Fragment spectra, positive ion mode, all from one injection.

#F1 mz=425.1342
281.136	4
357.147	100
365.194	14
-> Ranked ion formulas (unconfirmed): C19H27ClNaO7+ 0.08. It comes off at 21.7 min.

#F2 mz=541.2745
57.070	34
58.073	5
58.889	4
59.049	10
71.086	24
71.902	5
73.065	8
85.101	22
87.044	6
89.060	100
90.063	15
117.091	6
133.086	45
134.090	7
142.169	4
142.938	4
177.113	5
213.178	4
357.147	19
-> Small ions: 133.086 C6H13O3+, 117.091 C6H13O2+, 89.060 C4H9O2+, 87.044 C4H7O2+, 85.101 C6H13+, 73.065 C4H9O+, 71.086 C5H11+, 59.049 C3H7O+, 57.070 C4H9+. Often a marker: 133.086 (polyethylene glycol unit), 89.060 (polyethylene glycol unit); isomers are possible. It comes off at 21.7 min.

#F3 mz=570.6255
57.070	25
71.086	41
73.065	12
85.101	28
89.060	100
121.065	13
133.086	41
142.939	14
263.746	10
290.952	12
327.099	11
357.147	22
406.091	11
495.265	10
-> Small ions: 133.086 C6H13O3+, 121.065 C8H9O+, 89.060 C4H9O2+, 85.101 C6H13+, 73.065 C4H9O+, 71.086 C5H11+, 57.070 C4H9+. Often a marker: 133.086 (polyethylene glycol unit), 89.060 (polyethylene glycol unit); isomers are possible. It comes off at 21.9 min.

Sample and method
MS platform: Q Exactive HF
Run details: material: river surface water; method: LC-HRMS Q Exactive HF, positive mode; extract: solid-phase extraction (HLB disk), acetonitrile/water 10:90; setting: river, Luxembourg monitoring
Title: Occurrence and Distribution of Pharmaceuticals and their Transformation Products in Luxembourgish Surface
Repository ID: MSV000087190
